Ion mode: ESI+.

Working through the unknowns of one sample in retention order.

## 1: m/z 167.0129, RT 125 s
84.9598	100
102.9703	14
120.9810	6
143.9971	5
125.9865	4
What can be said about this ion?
Reads as inorganic or metal-containing ion.

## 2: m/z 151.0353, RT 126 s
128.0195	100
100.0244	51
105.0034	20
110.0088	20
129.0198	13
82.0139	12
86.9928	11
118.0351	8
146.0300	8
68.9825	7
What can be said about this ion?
Probably not a sample metabolite as such: magnesium adduct ion, MgC5H7N2O2+.

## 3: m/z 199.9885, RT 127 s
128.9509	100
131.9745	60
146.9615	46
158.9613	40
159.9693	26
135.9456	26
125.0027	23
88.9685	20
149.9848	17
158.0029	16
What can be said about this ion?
Reads as inorganic or metal-containing ion.

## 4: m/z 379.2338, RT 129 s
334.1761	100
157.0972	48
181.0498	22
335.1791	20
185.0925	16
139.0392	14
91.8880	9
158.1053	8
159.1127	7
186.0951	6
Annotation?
Ion formula probably C19H31N4O4+.
Peak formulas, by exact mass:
m/z 139.0392 C7H7O3+
m/z 157.0972 C7H13N2O2+
m/z 159.1127 C7H15N2O2+
m/z 181.0498 C9H9O4+
m/z 185.0925 C8H13N2O3+
m/z 334.1761 C17H24N3O4+ loss of C2H7N

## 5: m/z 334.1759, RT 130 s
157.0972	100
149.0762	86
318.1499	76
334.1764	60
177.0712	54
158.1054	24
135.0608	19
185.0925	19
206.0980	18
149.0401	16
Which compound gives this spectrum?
Ion formula probably C17H24N3O4+. A better scan would help confirm this.

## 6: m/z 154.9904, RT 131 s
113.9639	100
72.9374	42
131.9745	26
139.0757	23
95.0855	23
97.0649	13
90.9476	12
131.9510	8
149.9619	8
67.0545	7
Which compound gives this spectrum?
Reads as inorganic or metal-containing ion.

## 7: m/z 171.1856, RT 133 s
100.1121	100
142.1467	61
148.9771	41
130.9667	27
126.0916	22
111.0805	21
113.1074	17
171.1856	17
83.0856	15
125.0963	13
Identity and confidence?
Ion C10H23N2+, likely [M+H]+ of C10H22N2; structure open.
Peak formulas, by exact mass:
m/z 83.0856 C6H11+ loss of C4H12N2
m/z 100.1121 C6H14N+ loss of C4H9N
m/z 113.1074 C6H13N2+ loss of C4H10
m/z 171.1856 C10H23N2+ precursor

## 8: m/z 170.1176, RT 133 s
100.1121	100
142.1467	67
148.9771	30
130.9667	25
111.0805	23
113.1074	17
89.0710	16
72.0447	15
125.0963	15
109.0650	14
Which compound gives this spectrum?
Ion C9H16NO2+, likely [M+H]+ of C9H15NO2; structure open.
Peak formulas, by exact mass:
m/z 72.0447 C3H6NO+ loss of C6H10O
m/z 100.1121 C6H14N+ loss of C3H2O2
m/z 109.0650 C7H9O+ loss of C2H7NO
m/z 111.0805 C7H11O+ loss of C2H5NO
m/z 125.0963 C8H13O+ loss of CH3NO

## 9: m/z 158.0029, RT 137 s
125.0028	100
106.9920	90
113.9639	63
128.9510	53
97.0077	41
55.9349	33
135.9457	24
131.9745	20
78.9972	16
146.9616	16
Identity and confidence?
Probably not a sample metabolite as such: iron adduct ion, FeC5H10O2+. A better scan would help confirm this.

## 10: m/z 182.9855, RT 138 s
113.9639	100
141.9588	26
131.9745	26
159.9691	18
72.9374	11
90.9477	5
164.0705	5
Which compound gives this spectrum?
Reads as inorganic or metal-containing ion.

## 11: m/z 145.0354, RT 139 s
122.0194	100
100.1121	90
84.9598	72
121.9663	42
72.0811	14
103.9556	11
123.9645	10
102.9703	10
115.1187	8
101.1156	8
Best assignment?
No formula scored well. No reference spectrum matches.

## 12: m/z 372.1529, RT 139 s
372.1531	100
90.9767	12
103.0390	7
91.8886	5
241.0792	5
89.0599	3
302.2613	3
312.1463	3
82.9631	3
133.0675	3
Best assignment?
Ion formula probably C17H23N3NaO5+. This ion alone may not settle the call.

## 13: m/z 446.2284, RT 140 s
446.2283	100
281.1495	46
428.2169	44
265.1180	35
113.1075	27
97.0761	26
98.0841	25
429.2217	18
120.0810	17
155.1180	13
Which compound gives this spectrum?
Ion C23H32N3O6+, likely [M+H]+ of C23H31N3O6; structure open.
Chance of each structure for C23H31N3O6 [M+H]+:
Cc1cccc(CO)c1NC(=O)CN1CC[N+]([O-])(CC(O)COc2ccccc2O)CC1 (in silico) (0.18)
other (0.82)
Peak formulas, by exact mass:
m/z 97.0761 C5H9N2+
m/z 113.1075 C6H13N2+
m/z 120.0810 C8H10N+
m/z 155.1180 C8H15N2O+
m/z 265.1180 C13H17N2O4+
m/z 281.1495 C14H21N2O4+
m/z 446.2283 C23H32N3O6+ precursor

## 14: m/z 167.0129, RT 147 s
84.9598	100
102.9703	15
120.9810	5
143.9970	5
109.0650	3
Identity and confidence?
Reads as inorganic or metal-containing ion.

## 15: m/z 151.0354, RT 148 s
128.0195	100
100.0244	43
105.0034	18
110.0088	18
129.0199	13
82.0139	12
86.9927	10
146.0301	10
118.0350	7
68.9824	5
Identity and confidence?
Probably not a sample metabolite as such: magnesium adduct ion, MgC5H7N2O2+.

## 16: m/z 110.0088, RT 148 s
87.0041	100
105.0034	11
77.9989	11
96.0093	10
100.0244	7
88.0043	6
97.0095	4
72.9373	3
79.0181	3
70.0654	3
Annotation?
Probably not a sample metabolite as such: magnesium adduct ion, MgC3H4NO2+.

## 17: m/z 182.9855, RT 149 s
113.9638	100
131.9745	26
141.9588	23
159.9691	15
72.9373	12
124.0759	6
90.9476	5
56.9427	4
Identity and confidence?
Reads as inorganic or metal-containing ion.

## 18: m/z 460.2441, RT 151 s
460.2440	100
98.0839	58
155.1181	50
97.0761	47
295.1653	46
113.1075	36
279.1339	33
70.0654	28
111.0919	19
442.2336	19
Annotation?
Tentatively COc1ccccc1OCC(O)CN1CCN(CC(=O)Nc2c(OC)cccc2OC)CC1 or a related isomer (C24H33N3O6, [M+H]+).
Peak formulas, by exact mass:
m/z 70.0654 C4H8N+
m/z 97.0761 C5H9N2+
m/z 111.0919 C6H11N2+
m/z 113.1075 C6H13N2+
m/z 155.1181 C8H15N2O+
m/z 279.1339 C14H19N2O4+
m/z 295.1653 C15H23N2O4+
m/z 442.2336 C24H32N3O5+ loss of H2O
m/z 460.2440 C24H34N3O6+ precursor

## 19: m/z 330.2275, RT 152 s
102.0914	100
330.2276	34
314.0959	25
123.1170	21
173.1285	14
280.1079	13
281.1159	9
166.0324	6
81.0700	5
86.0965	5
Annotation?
Ion C17H32NO5+, likely [M+H]+ of C17H31NO5; structure open.
Chance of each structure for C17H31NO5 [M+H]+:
CCOC(=O)CCC(=O)OC1CC(C)(C)N(CCO)C(C)(C)C1 (in silico) (0.19)
CCOC(=O)CCC(=O)OC(C)N1C(C)(C)CC(O)CC1(C)C (0.06)
other (0.75)
Peak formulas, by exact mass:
m/z 81.0700 C6H9+
m/z 86.0965 C5H12N+
m/z 102.0914 C5H12NO+
m/z 123.1170 C9H15+
m/z 330.2276 C17H32NO5+ precursor

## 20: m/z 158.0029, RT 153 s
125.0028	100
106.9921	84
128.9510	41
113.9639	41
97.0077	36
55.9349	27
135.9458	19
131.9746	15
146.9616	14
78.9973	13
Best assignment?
Probably not a sample metabolite as such: iron adduct ion, FeC5H10O2+. A better scan would help confirm this.

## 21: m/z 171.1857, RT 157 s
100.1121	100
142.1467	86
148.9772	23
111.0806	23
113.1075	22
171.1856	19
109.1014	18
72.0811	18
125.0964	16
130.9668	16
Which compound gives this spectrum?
Ion C10H23N2+, likely [M+H]+ of C10H22N2; structure open.
Chance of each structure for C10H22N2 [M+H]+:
N,N,N',N'-tetraethylethene-1,2-diamine, CCN(C=CN(CC)CC)CC (0.15)
other (0.85)
Peak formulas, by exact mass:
m/z 72.0811 C4H10N+ loss of C6H13N
m/z 100.1121 C6H14N+ loss of C4H9N
m/z 113.1075 C6H13N2+ loss of C4H10
m/z 171.1856 C10H23N2+ precursor

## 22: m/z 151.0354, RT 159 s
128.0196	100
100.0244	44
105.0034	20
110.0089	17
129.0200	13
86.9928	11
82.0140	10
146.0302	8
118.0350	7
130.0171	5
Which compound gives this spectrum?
Probably not a sample metabolite as such: magnesium adduct ion, MgC5H7N2O2+.

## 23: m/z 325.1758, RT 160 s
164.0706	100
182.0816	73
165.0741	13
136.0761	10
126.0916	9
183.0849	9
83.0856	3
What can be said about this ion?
Ion C16H25N2O5+, likely [M+H]+ of C16H24N2O5; structure open. A better scan would help confirm this.
Peak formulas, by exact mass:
m/z 126.0916 C7H12NO+
m/z 136.0761 C8H10NO+
m/z 164.0706 C9H10NO2+
m/z 182.0816 C9H12NO3+

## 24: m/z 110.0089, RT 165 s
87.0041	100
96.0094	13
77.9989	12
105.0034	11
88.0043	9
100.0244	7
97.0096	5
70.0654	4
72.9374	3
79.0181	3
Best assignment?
Probably not a sample metabolite as such: magnesium adduct ion, MgC3H4NO2+.

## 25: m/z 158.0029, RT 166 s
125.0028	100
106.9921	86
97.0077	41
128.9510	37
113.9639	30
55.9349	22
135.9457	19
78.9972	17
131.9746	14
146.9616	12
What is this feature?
Reads as inorganic or metal-containing ion. A better scan would help confirm this.

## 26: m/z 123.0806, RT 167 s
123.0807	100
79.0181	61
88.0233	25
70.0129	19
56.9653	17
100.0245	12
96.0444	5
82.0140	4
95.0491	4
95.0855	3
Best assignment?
Ion C8H11O+, likely [M+H]+ of C8H10O; structure open.

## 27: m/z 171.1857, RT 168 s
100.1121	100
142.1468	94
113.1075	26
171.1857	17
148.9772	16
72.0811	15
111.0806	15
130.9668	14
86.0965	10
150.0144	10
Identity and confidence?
Ion C10H23N2+, likely [M+H]+ of C10H22N2; structure open.
Chance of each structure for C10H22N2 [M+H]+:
N,N,N',N'-tetraethylethene-1,2-diamine, CCN(C=CN(CC)CC)CC (0.15)
other (0.85)
Peak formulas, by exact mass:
m/z 72.0811 C4H10N+ loss of C6H13N
m/z 86.0965 C5H12N+ loss of C5H11N
m/z 100.1121 C6H14N+ loss of C4H9N
m/z 113.1075 C6H13N2+ loss of C4H10
m/z 171.1857 C10H23N2+ precursor

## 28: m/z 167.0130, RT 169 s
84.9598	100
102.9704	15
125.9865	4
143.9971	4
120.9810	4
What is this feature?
Reads as inorganic or metal-containing ion.

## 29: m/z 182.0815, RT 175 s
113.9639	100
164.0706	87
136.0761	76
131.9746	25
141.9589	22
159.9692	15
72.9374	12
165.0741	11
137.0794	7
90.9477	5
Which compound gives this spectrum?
Ion formula probably C9H12NO3+. Some main peaks are unassigned, so the spectrum may be mixed.

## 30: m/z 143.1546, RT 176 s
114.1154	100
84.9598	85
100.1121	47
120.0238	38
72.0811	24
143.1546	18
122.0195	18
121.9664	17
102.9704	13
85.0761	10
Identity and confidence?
Ion C8H19N2+, likely [M+H]+ of C8H18N2; structure open.
Peak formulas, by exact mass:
m/z 72.0811 C4H10N+ loss of C4H9N
m/z 85.0761 C4H9N2+ loss of C4H10
m/z 100.1121 C6H14N+ loss of C2H5N
m/z 143.1546 C8H19N2+ precursor

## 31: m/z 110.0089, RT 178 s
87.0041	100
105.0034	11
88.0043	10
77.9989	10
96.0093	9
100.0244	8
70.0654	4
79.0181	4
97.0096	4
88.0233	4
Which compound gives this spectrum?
Probably not a sample metabolite as such: magnesium adduct ion, MgC3H4NO2+.

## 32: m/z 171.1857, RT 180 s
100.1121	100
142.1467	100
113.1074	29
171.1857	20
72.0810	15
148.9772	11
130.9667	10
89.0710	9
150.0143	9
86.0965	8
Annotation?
Ion C10H23N2+, likely [M+H]+ of C10H22N2; structure open.
Chance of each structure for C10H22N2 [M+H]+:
N,N,N',N'-tetraethylethene-1,2-diamine, CCN(C=CN(CC)CC)CC (0.15)
other (0.85)
Peak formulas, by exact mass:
m/z 72.0810 C4H10N+ loss of C6H13N
m/z 86.0965 C5H12N+ loss of C5H11N
m/z 100.1121 C6H14N+ loss of C4H9N
m/z 113.1074 C6H13N2+ loss of C4H10
m/z 171.1857 C10H23N2+ precursor

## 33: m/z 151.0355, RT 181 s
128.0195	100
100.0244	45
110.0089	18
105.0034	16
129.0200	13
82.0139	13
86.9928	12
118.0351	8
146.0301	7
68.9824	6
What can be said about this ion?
Probably not a sample metabolite as such: magnesium adduct ion, MgC5H7N2O2+.

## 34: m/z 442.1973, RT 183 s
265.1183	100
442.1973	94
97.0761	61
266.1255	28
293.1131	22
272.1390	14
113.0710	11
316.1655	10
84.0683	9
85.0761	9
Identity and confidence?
Ion C23H28N3O6+, likely [M+H]+ of C23H27N3O6; structure open. A better scan would help confirm this.
Peak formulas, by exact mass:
m/z 85.0761 C4H9N2+
m/z 97.0761 C5H9N2+
m/z 113.0710 C5H9N2O+
m/z 265.1183 C13H17N2O4+
m/z 266.1255 C13H18N2O4+•
m/z 272.1390 C15H18N3O2+
m/z 293.1131 C14H17N2O5+
m/z 316.1655 C17H22N3O3+
m/z 442.1973 C23H28N3O6+ precursor
